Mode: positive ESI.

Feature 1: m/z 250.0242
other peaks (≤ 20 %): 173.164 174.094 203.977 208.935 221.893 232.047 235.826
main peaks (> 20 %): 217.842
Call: Likely inorganic or metal-containing ion. Estimated probability 0.65. Elutes at 13.8 min. Collision energy 35.

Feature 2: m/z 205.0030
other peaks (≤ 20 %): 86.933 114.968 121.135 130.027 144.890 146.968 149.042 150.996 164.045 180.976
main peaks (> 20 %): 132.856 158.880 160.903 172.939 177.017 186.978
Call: Likely inorganic or metal-containing ion. Estimated probability 0.65. Elutes at 13.9 min. Collision energy 35.

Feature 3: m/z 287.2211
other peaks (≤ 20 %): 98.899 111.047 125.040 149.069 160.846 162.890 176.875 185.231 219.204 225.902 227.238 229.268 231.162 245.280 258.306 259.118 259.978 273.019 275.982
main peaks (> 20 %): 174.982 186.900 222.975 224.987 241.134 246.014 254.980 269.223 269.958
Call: Ion formula probably C16H31O4+. Much of the strong signal is not assigned to this ion. Elutes at 14.1 min. Collision energy 35.

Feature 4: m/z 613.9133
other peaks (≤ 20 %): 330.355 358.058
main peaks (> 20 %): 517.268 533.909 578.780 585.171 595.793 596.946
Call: Likely inorganic or metal-containing ion. Estimated probability 0.65. The spectrum may be mixed. Elutes at 14.2 min. Collision energy 35.

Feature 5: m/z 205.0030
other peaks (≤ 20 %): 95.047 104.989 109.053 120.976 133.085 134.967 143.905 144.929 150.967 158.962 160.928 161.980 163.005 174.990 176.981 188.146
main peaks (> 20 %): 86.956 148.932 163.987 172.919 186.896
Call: Likely inorganic or metal-containing ion. Estimated probability 0.65. The spectrum may be mixed. Elutes at 14.4 min. Collision energy 35.

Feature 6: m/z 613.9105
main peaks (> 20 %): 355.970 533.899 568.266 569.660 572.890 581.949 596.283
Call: Likely inorganic or metal-containing ion. Estimated probability 0.65. The spectrum may be mixed. Elutes at 15.5 min. Collision energy 35.

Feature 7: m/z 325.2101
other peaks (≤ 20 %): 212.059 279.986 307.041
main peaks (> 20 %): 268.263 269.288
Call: Ion formula probably C20H26N3O+. The selected precursor is its M+1 isotope peak. Elutes at 16.2 min. Collision energy 35.

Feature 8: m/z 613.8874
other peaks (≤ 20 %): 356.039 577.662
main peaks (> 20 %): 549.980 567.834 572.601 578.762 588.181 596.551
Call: Likely inorganic or metal-containing ion. Estimated probability 0.65. The spectrum may be mixed. Elutes at 16.2 min. Collision energy 35.

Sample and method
Acquired on: LTQ-FT (Thermo Fisher Scientific)
Sample: blank injection
Project: LC-MS analysis of parsley
